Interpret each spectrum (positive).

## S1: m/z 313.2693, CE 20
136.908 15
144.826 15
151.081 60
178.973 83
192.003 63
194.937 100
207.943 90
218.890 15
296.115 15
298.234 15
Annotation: Tentative composition C19H37O3+. This scan alone may not settle the call. Much of the strong signal is not assigned to this ion. RT = 25.4 min

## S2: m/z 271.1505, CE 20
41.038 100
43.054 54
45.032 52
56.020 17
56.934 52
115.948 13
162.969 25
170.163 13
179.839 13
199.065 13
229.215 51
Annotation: Small ions: 45.032 C2H5O+, 43.054 C3H7+, 41.038 C3H5+. RT = 25.4 min

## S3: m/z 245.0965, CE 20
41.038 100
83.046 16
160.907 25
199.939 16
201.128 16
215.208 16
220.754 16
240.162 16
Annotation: Small ions: 41.038 C3H5+. Candidate ion formulas, none certain: C15H17OS+, score 0.17. The spectrum may be mixed. RT = 25.4 min

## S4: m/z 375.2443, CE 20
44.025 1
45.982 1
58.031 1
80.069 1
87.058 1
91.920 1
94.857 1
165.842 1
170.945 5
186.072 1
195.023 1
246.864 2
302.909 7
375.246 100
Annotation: Tentative composition C21H36NaO4+. This ion alone may not settle the call. RT = 25.4 min

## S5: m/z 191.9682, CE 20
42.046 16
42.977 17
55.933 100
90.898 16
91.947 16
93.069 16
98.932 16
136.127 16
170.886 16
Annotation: Likely inorganic or metal-containing ion. RT = 25.4 min

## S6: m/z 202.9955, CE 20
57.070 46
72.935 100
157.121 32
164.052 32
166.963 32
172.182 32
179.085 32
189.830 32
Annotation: Likely inorganic or metal-containing ion. This scan alone may not settle the call. RT = 25.4 min

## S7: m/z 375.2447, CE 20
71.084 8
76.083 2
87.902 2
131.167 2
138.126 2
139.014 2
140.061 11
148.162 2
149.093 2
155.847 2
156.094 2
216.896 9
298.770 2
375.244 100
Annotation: Tentative composition C21H36NaO4+. This ion alone may not settle the call. RT = 25.4 min

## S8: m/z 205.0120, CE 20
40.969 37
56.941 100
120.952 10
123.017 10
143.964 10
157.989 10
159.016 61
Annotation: Likely inorganic or metal-containing ion. RT = 25.4 min

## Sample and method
Organism or sample type: Homo sapiens
MS platform: Bruker TIMS tof MS
Material: urine
Extract: FASP filtrate
This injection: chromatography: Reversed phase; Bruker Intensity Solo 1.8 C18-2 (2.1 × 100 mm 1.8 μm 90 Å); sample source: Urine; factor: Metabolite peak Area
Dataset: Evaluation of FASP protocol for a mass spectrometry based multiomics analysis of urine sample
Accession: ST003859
